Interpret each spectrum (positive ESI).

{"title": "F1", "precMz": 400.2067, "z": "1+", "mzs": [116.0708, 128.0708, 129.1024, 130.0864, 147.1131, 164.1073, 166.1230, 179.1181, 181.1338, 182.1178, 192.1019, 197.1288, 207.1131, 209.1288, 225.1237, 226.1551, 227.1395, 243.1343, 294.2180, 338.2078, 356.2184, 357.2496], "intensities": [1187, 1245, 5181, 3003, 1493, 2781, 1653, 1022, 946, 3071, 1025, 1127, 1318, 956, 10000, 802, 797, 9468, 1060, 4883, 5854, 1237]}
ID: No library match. No formula scored well. Fragments with one fitting formula: 166.1230 C10H16NO+, 164.1073 C10H14NO+, 147.1131 C6H15N2O2+, 130.0864 C6H12NO2+, 128.0708 C6H10NO2+, 116.0708 C5H10NO2+. RT = 87 s

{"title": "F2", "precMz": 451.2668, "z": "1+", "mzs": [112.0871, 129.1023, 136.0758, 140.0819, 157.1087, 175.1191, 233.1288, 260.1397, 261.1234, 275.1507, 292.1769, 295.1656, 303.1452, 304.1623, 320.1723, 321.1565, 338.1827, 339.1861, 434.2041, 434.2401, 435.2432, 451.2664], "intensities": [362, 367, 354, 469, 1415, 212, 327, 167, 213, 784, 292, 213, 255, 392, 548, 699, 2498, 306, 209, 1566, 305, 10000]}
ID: [M+H]+ of C21H34N6O5; a weak lead is Arg-Tyr-Ile, CCC(C)C(NC(=O)C(Cc1ccc(O)cc1)NC(=O)C(N)CCCN=C(N)N)C(=O)O or something close to it. Likely class: Polypeptides. Confidence 0.52. RT = 85 s.
Fragment ions: m/z 112.0871 C5H10N3+; m/z 136.0758 C8H10NO+; m/z 140.0819 C6H10N3O+; m/z 157.1087 C6H13N4O+; m/z 175.1191 C6H15N4O2+; m/z 233.1288 C13H17N2O2+; m/z 260.1397 C14H18N3O2+; m/z 261.1234 C14H17N2O3+; m/z 275.1507 C14H19N4O2+; m/z 292.1769 C14H22N5O2+; m/z 295.1656 C15H23N2O4+; m/z 303.1452 C15H19N4O3+; m/z 304.1623 C11H22N5O5+; m/z 320.1723 C15H22N5O3+; m/z 321.1565 C15H21N4O4+; m/z 338.1827 C15H24N5O4+; m/z 434.2401 C21H32N5O5+; m/z 451.2664 C21H35N6O5+ precursor
Possible structures for C21H34N6O5 [M+H]+ (probability): Arg-Tyr-Ile, CCC(C)C(NC(=O)C(Cc1ccc(O)cc1)NC(=O)C(N)CCCN=C(N)N)C(=O)O, p=5%; Arg-Tyr-Leu, CC(C)CC(NC(=O)C(Cc1ccc(O)cc1)NC(=O)C(N)CCCN=C(N)N)C(=O)O, p=5%; none of these, p=90%

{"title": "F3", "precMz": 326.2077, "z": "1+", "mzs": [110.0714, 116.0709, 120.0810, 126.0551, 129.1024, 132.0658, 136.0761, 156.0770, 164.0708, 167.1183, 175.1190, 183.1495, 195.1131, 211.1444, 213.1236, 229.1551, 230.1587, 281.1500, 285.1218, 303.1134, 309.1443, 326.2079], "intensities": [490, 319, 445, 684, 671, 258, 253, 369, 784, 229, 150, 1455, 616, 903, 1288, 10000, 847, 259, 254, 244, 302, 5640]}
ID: [M+H]+ of C16H27N3O4; a weak lead is Pro-Pro-Ile, CCC(C)C(NC(=O)C1CCCN1C(=O)C1CCCN1)C(=O)O or something close to it. Likely class: Polypeptides. Confidence 0.51. RT = 93 s.
Fragment ions: m/z 110.0714 C5H8N3+; m/z 126.0551 C6H8NO2+; m/z 164.0708 C9H10NO2+; m/z 183.1495 C10H19N2O+; m/z 195.1131 C10H15N2O2+; m/z 211.1444 C11H19N2O2+; m/z 213.1236 C10H17N2O3+; m/z 229.1551 C11H21N2O3+; m/z 326.2079 C16H28N3O4+ precursor
Possible structures for C16H27N3O4 [M+H]+ (probability): Pro-Ile-Pro, CCC(C)C(NC(=O)C1CCCN1)C(=O)N1CCCC1C(=O)O, p=20%; Pro-Pro-Ile, CCC(C)C(NC(=O)C1CCCN1C(=O)C1CCCN1)C(=O)O, p=11%; Pro-Leu-Pro, CC(C)CC(NC(=O)C1CCCN1)C(=O)N1CCCC1C(=O)O, p=8%; Pro-Pro-Leu, CC(C)CC(NC(=O)C1CCCN1C(=O)C1CCCN1)C(=O)O, p=5%; none of these, p=56%

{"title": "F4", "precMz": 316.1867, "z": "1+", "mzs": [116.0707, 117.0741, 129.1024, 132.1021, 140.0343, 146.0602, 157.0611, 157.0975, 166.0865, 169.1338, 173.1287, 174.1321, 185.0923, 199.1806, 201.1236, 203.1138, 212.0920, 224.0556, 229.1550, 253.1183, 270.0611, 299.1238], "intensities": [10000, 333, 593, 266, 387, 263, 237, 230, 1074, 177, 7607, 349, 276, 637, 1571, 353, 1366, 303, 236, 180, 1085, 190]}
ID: [M+H]+ of C14H25N3O5; a weak lead is Leu-Ser-Pro, CC(C)CC(N)C(=O)NC(CO)C(=O)N1CCCC1C(=O)O or something close to it. Likely class: Carboxylic acids and derivatives. Confidence 0.51. RT = 89 s.
Fragment ions: m/z 116.0707 C5H10NO2+; m/z 166.0865 C9H12NO2+; m/z 173.1287 C8H17N2O2+; m/z 199.1806 C11H23N2O+; m/z 201.1236 C9H17N2O3+; m/z 212.0920 C10H14NO4+

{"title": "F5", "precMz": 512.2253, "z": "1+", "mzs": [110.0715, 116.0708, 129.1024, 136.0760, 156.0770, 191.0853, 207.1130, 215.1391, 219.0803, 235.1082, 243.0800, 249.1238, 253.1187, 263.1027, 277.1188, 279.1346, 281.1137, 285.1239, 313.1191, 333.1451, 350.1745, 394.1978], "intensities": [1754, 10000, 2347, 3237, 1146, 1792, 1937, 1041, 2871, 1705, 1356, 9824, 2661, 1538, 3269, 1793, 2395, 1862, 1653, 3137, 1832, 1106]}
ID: Best ion formula, uncertain: C20H38N3O10S+. This scan alone may not settle the call. Confidence 0.57. RT = 97 s.
Fragment ions: m/z 110.0715 C5H8N3+; m/z 116.0708 C5H10NO2+; m/z 136.0760 C8H10NO+; m/z 156.0770 C6H10N3O2+; m/z 207.1130 C11H15N2O2+; m/z 215.1391 C10H19N2O3+; m/z 235.1082 C12H15N2O3+; m/z 249.1238 C13H17N2O3+; m/z 253.1187 C12H17N2O4+; m/z 263.1027 C13H15N2O4+; m/z 277.1188 C14H17N2O4+; m/z 279.1346 C14H19N2O4+; m/z 281.1137 C13H17N2O5+; m/z 333.1451 C17H21N2O5+; m/z 350.1745 C14H28N3O5S+; m/z 394.1978 C19H28N3O6+

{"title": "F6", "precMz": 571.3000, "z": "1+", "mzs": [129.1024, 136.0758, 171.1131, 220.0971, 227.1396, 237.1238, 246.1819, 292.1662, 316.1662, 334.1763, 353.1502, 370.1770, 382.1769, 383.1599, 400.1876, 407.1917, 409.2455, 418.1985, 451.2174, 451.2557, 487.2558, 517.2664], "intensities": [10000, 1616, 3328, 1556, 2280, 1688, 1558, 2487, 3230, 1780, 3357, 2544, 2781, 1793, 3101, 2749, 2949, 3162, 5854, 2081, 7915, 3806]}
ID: Best ion formula, uncertain: C26H43N4O10+. Confidence 0.55. RT = 92 s.
Fragment ions: m/z 136.0758 C8H10NO+; m/z 171.1131 C8H15N2O2+; m/z 220.0971 C12H14NO3+; m/z 227.1396 C11H19N2O3+; m/z 237.1238 C12H17N2O3+; m/z 246.1819 C11H24N3O3+; m/z 292.1662 C15H22N3O3+; m/z 316.1662 C17H22N3O3+; m/z 334.1763 C17H24N3O4+; m/z 382.1769 C23H26O5+•; m/z 400.1876 C23H28O6+•; m/z 409.2455 C20H33N4O5+; m/z 418.1985 C23H30O7+•; m/z 451.2174 C21H31N4O7+; m/z 517.2664 C26H37N4O7+

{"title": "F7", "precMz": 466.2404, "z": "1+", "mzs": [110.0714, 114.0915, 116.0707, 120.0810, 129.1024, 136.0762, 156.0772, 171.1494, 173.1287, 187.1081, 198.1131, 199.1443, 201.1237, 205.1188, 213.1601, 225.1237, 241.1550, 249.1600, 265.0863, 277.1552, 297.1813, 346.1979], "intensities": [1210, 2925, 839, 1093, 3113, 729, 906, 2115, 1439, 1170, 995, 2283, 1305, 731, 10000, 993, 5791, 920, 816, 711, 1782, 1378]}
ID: Best ion formula, uncertain: C19H36N3O10+. This ion alone may not settle the call. Confidence 0.69. RT = 96 s.
Fragment ions: m/z 110.0714 C5H8N3+; m/z 114.0915 C6H12NO+; m/z 116.0707 C5H10NO2+; m/z 136.0762 C8H10NO+; m/z 156.0772 C6H10N3O2+; m/z 171.1494 C9H19N2O+; m/z 173.1287 C8H17N2O2+; m/z 187.1081 C8H15N2O3+; m/z 198.1131 C10H16NO3+; m/z 199.1443 C10H19N2O2+; m/z 201.1237 C9H17N2O3+; m/z 205.1188 C8H17N2O4+; m/z 213.1601 C11H21N2O2+; m/z 225.1237 C11H17N2O3+; m/z 241.1550 C12H21N2O3+; m/z 249.1600 C14H21N2O2+; m/z 297.1813 C15H25N2O4+; m/z 346.1979 C15H28N3O6+

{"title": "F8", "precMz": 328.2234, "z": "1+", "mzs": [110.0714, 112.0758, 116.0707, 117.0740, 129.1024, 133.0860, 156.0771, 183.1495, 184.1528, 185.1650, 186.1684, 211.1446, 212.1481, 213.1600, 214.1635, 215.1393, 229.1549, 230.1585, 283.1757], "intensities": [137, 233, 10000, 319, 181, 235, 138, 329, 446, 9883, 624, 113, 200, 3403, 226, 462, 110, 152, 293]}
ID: [M+H]+ of C16H29N3O4; a weak lead is Ile-Val-Pro, CCC(C)C(N)C(=O)NC(C(=O)N1CCCC1C(=O)O)C(C)C or something close to it. Likely class: Carboxylic acids and derivatives. Confidence 0.52. RT = 98 s.
Fragment ions: m/z 116.0707 C5H10NO2+; m/z 185.1650 C10H21N2O+; m/z 213.1600 C11H21N2O2+; m/z 215.1393 C10H19N2O3+
Possible structures for C16H29N3O4 [M+H]+ (probability): Val-Leu-Pro, CC(C)CC(NC(=O)C(N)C(C)C)C(=O)N1CCCC1C(=O)O, p=11%; Val-Ile-Pro, CCC(C)C(NC(=O)C(N)C(C)C)C(=O)N1CCCC1C(=O)O, p=10%; Ile-Val-Pro, CCC(C)C(N)C(=O)NC(C(=O)N1CCCC1C(=O)O)C(C)C, p=5%; none of these, p=74%

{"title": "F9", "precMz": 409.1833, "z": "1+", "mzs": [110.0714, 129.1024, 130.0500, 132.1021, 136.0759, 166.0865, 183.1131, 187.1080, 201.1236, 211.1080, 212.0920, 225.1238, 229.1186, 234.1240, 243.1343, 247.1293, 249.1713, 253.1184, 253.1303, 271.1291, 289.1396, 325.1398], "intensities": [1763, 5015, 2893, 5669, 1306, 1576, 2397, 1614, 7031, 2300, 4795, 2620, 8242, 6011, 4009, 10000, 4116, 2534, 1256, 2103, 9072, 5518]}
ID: C16H29N2O10+; most likely C16H28N2O10 as [M+H]+. No structure assigned. Confidence 0.79. RT = 85 s.
Fragment ions: m/z 130.0500 C5H8NO3+; m/z 132.1021 C6H14NO2+; m/z 136.0759 C8H10NO+; m/z 166.0865 C9H12NO2+; m/z 183.1131 C9H15N2O2+; m/z 187.1080 C8H15N2O3+; m/z 201.1236 C9H17N2O3+; m/z 211.1080 C10H15N2O3+; m/z 212.0920 C10H14NO4+; m/z 225.1238 C11H17N2O3+; m/z 229.1186 C10H17N2O4+; m/z 243.1343 C11H19N2O4+; m/z 247.1293 C10H19N2O5+; m/z 253.1303 C13H19NO4+•; m/z 271.1291 C12H19N2O5+; m/z 289.1396 C12H21N2O6+; m/z 325.1398 C15H21N2O6+

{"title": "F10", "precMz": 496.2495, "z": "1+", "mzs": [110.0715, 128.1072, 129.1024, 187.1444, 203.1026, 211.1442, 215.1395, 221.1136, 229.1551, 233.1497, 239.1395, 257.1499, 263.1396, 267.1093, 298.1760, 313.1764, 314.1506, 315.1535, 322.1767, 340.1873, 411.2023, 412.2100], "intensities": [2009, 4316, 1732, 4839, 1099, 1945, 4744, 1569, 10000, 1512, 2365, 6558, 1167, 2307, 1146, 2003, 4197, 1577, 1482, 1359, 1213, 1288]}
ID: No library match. Formula candidates: C20H38N3O11+ 0.10. Fragments with one fitting formula: 128.1072 C7H14NO+, 110.0715 C5H8N3+. Often a marker: 110.0715 (histidine immonium); isomers are possible. RT = 81 s

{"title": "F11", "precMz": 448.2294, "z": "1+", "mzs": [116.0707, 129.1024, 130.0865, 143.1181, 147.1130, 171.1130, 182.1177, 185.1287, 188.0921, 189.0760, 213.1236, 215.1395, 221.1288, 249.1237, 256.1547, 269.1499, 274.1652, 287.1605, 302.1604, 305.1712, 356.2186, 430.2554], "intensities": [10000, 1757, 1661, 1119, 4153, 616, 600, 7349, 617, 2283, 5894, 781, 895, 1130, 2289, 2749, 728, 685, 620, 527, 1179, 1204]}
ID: Best ion formula, uncertain: C19H34N3O9+. Confidence 0.75. RT = 94 s.
Fragment ions: m/z 116.0707 C5H10NO2+; m/z 130.0865 C6H12NO2+; m/z 143.1181 C7H15N2O+; m/z 147.1130 C6H15N2O2+; m/z 171.1130 C8H15N2O2+; m/z 182.1177 C10H16NO2+; m/z 185.1287 C9H17N2O2+; m/z 188.0921 C8H14NO4+; m/z 189.0760 C8H13O5+; m/z 213.1236 C10H17N2O3+; m/z 215.1395 C10H19N2O3+; m/z 221.1288 C12H17N2O2+; m/z 256.1547 C13H22NO4+; m/z 269.1499 C13H21N2O4+; m/z 274.1652 C13H24NO5+; m/z 287.1605 C13H23N2O5+; m/z 302.1604 C14H24NO6+; m/z 305.1712 C13H25N2O6+; m/z 356.2186 C17H30N3O5+

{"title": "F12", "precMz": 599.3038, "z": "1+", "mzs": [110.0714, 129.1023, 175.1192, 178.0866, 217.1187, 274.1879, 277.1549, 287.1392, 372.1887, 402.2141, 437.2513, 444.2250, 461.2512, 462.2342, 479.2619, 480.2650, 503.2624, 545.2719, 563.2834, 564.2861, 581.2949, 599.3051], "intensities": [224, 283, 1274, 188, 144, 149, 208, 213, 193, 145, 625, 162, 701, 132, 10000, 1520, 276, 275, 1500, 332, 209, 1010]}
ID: Best ion formula, uncertain: C26H43N6O10+. This ion alone may not settle the call. Confidence 0.57. RT = 89 s.
Fragment ions: m/z 175.1192 C6H15N4O2+; m/z 437.2513 C20H33N6O5+; m/z 563.2834 C26H39N6O8+; m/z 599.3051 C26H43N6O10+ precursor

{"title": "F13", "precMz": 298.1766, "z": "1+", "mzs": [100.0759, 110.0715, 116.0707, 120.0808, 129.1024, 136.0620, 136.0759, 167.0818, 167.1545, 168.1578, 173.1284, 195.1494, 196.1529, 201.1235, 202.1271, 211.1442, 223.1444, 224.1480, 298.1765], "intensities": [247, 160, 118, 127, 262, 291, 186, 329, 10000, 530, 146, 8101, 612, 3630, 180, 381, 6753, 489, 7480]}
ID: Best ion formula, uncertain: C14H24N3O4+. Confidence 0.52. RT = 85 s.
Fragment ions: m/z 167.1545 C10H19N2+; m/z 195.1494 C11H19N2O+; m/z 201.1235 C9H17N2O3+; m/z 223.1444 C12H19N2O2+; m/z 298.1765 C14H24N3O4+ precursor

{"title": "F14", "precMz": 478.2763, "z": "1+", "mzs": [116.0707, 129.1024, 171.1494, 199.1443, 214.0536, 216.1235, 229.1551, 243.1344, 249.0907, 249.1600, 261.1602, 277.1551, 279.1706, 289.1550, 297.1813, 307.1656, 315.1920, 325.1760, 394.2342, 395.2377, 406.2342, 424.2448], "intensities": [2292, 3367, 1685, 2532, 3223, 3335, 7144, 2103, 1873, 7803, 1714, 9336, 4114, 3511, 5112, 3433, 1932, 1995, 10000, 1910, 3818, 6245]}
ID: C21H40N3O9+; most likely C21H39N3O9 as [M+H]+. No structure assigned. Confidence 0.71. RT = 99 s.
Fragment ions: m/z 116.0707 C5H10NO2+; m/z 171.1494 C9H19N2O+; m/z 199.1443 C10H19N2O2+; m/z 216.1235 C10H18NO4+; m/z 229.1551 C11H21N2O3+; m/z 243.1344 C11H19N2O4+; m/z 249.0907 C17H13O2+; m/z 249.1600 C14H21N2O2+; m/z 261.1602 C15H21N2O2+; m/z 297.1813 C15H25N2O4+; m/z 315.1920 C15H27N2O5+; m/z 394.2342 C20H32N3O5+; m/z 406.2342 C21H32N3O5+; m/z 424.2448 C21H34N3O6+
Possible structures for C21H39N3O9 [M+H]+ (probability): CC(C)C(NC(=O)C(NC(=O)C(NCC(=O)C(O)C(O)C(O)CO)C(C)C)C(C)C)C(=O)O (in silico), p=12%; none of these, p=88%

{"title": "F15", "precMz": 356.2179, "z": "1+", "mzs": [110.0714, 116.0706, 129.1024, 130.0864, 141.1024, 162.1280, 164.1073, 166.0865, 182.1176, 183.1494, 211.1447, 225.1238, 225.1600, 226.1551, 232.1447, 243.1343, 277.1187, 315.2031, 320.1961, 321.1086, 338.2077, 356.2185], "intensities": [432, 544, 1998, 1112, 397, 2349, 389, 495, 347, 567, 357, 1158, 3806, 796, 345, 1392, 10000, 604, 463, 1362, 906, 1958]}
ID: Best ion formula, uncertain: C17H30N3O5+. This scan alone may not settle the call. Confidence 0.76. RT = 86 s.
Fragment ions: m/z 110.0714 C5H8N3+; m/z 116.0706 C5H10NO2+; m/z 130.0864 C6H12NO2+; m/z 162.1280 C11H16N+; m/z 166.0865 C9H12NO2+; m/z 183.1494 C10H19N2O+; m/z 225.1238 C11H17N2O3+; m/z 225.1600 C12H21N2O2+; m/z 226.1551 C11H20N3O2+; m/z 243.1343 C11H19N2O4+; m/z 320.1961 C17H26N3O3+; m/z 338.2077 C17H28N3O4+; m/z 356.2185 C17H30N3O5+ precursor

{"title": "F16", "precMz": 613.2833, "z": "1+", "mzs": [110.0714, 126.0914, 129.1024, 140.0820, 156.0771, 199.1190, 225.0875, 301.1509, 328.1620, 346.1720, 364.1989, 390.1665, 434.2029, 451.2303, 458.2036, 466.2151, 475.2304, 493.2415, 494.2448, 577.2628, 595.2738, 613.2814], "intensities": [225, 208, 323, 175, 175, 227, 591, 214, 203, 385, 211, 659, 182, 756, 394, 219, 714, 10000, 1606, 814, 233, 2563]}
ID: Best ion formula, uncertain: C26H41N6O11+. Confidence 0.71. RT = 91 s.
Fragment ions: m/z 225.0875 C10H13N2O4+; m/z 390.1665 C19H24N3O6+; m/z 451.2303 C20H31N6O6+; m/z 577.2628 C26H37N6O9+; m/z 613.2814 C26H41N6O11+ precursor

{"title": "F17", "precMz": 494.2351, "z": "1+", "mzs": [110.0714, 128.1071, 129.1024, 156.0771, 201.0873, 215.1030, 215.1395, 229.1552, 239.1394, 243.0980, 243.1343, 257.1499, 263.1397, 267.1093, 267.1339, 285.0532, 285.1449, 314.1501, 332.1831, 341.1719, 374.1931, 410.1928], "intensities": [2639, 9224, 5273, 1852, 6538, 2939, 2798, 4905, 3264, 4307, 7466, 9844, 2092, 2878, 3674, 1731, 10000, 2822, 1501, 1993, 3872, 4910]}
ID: Best ion formula, uncertain: C20H36N3O11+. This scan alone may not settle the call. Confidence 0.66. RT = 87 s.
Fragment ions: m/z 110.0714 C5H8N3+; m/z 128.1071 C7H14NO+; m/z 156.0771 C6H10N3O2+; m/z 201.0873 C8H13N2O4+; m/z 215.1030 C9H15N2O4+; m/z 215.1395 C10H19N2O3+; m/z 229.1552 C11H21N2O3+; m/z 239.1394 C12H19N2O3+; m/z 243.0980 C10H15N2O5+; m/z 243.1343 C11H19N2O4+; m/z 257.1499 C12H21N2O4+; m/z 263.1397 C14H19N2O3+; m/z 267.1093 C13H17NO5+•; m/z 267.1339 C13H19N2O4+; m/z 285.1449 C13H21N2O5+; m/z 314.1501 C17H20N3O3+; m/z 341.1719 C16H25N2O6+; m/z 374.1931 C16H28N3O7+; m/z 410.1928 C19H28N3O7+

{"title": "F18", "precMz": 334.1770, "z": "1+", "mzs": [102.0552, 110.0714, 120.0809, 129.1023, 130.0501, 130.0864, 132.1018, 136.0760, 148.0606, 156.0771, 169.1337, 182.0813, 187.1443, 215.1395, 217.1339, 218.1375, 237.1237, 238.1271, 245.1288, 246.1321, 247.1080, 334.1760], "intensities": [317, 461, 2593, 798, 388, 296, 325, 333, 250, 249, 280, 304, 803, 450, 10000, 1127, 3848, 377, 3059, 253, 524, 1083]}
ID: [M+H]+ of C17H23N3O4; a weak lead is Pro-Phe-Ala, CC(NC(=O)C(Cc1ccccc1)NC(=O)C1CCCN1)C(=O)O or something close to it. Likely class: Polypeptides. Confidence 0.52. RT = 81 s.
Fragment ions: m/z 110.0714 C5H8N3+; m/z 187.1443 C9H19N2O2+; m/z 215.1395 C10H19N2O3+; m/z 217.1339 C13H17N2O+; m/z 237.1237 C12H17N2O3+; m/z 245.1288 C14H17N2O2+; m/z 247.1080 C13H15N2O3+; m/z 334.1760 C17H24N3O4+ precursor
Possible structures for C17H23N3O4 [M+H]+ (probability): Pro-Phe-Ala, CC(NC(=O)C(Cc1ccccc1)NC(=O)C1CCCN1)C(=O)O, p=34%; none of these, p=66%

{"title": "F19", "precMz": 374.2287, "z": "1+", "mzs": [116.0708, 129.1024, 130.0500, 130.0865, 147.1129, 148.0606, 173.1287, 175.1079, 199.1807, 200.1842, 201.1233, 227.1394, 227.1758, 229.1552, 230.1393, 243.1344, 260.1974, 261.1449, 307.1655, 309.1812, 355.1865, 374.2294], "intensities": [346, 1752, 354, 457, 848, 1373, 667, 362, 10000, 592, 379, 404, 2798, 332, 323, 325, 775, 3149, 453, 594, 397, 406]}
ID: [M+H]+ of C17H31N3O6; a weak lead is Leu-Ile-Glu, CCC(C)C(NC(=O)C(N)CC(C)C)C(=O)NC(CCC(=O)O)C(=O)O or something close to it. Confidence 0.51. RT = 83 s.
Fragment ions: m/z 130.0865 C6H12NO2+; m/z 147.1129 C6H15N2O2+; m/z 148.0606 C5H10NO4+; m/z 173.1287 C8H17N2O2+; m/z 199.1807 C11H23N2O+; m/z 227.1394 C11H19N2O3+; m/z 227.1758 C12H23N2O2+; m/z 260.1974 C12H26N3O3+; m/z 261.1449 C11H21N2O5+; m/z 307.1655 C16H23N2O4+; m/z 309.1812 C16H25N2O4+; m/z 374.2294 C17H32N3O6+ precursor
Possible structures for C17H31N3O6 [M+H]+ (probability): Leu-Leu-Glu, CC(C)CC(N)C(=O)NC(CC(C)C)C(=O)NC(CCC(=O)O)C(=O)O, p=15%; Ile-Ile-Glu, CCC(C)C(N)C(=O)NC(C(=O)NC(CCC(=O)O)C(=O)O)C(C)CC, p=6%; Ile-Leu-Glu, CCC(C)C(N)C(=O)NC(CC(C)C)C(=O)NC(CCC(=O)O)C(=O)O, p=4%; Leu-Ile-Glu, CCC(C)C(NC(=O)C(N)CC(C)C)C(=O)NC(CCC(=O)O)C(=O)O, p=3%; none of these, p=72%

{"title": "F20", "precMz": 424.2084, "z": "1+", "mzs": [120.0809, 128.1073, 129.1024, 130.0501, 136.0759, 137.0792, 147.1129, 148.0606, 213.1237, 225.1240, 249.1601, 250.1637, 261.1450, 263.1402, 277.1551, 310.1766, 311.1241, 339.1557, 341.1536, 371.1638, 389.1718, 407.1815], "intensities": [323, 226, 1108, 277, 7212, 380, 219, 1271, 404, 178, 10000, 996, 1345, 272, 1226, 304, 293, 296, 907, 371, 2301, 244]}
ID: [M+H]+ of C20H29N3O7; a weak lead is Leu-Tyr-Glu, CC(C)CC(N)C(=O)NC(Cc1ccc(O)cc1)C(=O)NC(CCC(=O)O)C(=O)O or something close to it. Likely class: Polypeptides. Confidence 0.52. RT = 82 s.
Fragment ions: m/z 136.0759 C8H10NO+; m/z 148.0606 C5H10NO4+; m/z 213.1237 C10H17N2O3+; m/z 249.1601 C14H21N2O2+; m/z 261.1450 C11H21N2O5+; m/z 277.1551 C15H21N2O3+; m/z 389.1718 C20H25N2O6+
Possible structures for C20H29N3O7 [M+H]+ (probability): Tyr-Leu-Glu, CC(C)CC(NC(=O)C(N)Cc1ccc(O)cc1)C(=O)NC(CCC(=O)O)C(=O)O, p=10%; Leu-Tyr-Glu, CC(C)CC(N)C(=O)NC(Cc1ccc(O)cc1)C(=O)NC(CCC(=O)O)C(=O)O, p=4%; none of these, p=86%

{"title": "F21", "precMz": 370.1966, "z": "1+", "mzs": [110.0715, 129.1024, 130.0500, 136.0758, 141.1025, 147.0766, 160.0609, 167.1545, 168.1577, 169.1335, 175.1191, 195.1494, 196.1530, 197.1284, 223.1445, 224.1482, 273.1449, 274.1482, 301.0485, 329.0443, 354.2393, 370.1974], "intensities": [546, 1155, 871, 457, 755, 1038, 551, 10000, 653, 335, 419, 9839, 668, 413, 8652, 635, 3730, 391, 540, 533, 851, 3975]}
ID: C17H28N3O6+; most likely C17H27N3O6 as [M+H]+. No structure assigned. Confidence 0.89. RT = 84 s.
Fragment ions: m/z 110.0715 C5H8N3+; m/z 130.0500 C5H8NO3+; m/z 136.0758 C8H10NO+; m/z 141.1025 C7H13N2O+; m/z 147.0766 C5H11N2O3+; m/z 160.0609 C6H10NO4+; m/z 167.1545 C10H19N2+; m/z 195.1494 C11H19N2O+; m/z 197.1284 C10H17N2O2+; m/z 223.1445 C12H19N2O2+; m/z 273.1449 C12H21N2O5+; m/z 370.1974 C17H28N3O6+ precursor

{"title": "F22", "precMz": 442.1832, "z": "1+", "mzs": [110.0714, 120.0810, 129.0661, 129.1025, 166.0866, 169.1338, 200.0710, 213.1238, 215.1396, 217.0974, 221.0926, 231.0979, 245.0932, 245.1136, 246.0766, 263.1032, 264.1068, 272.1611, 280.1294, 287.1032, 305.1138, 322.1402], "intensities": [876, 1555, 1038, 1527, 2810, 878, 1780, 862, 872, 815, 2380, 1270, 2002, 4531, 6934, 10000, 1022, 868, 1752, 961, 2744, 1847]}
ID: Best ion formula, uncertain: C19H28N3O9+. Confidence 0.56. RT = 91 s.
Fragment ions: m/z 110.0714 C5H8N3+; m/z 129.0661 C5H9N2O2+; m/z 166.0866 C9H12NO2+; m/z 169.1338 C9H17N2O+; m/z 200.0710 C12H10NO2+; m/z 213.1238 C10H17N2O3+; m/z 215.1396 C10H19N2O3+; m/z 217.0974 C12H13N2O2+; m/z 221.0926 C11H13N2O3+; m/z 231.0979 C9H15N2O5+; m/z 245.0932 C13H13N2O3+; m/z 245.1136 C10H17N2O5+; m/z 246.0766 C13H12NO4+; m/z 263.1032 C13H15N2O4+; m/z 272.1611 C12H22N3O4+; m/z 280.1294 C13H18N3O4+; m/z 305.1138 C15H17N2O5+; m/z 322.1402 C15H20N3O5+

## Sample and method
Species: Mitsuaria sp. PDC51
Mass spectrometer: Q Exactive
Medium: R2A
Strain: Mitsuaria sp. PDC51
Material: culture supernatant
Method: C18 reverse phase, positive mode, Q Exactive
Extract: methanol-water (1:1)
Study: Populus trees 153 microbial isolates
MassIVE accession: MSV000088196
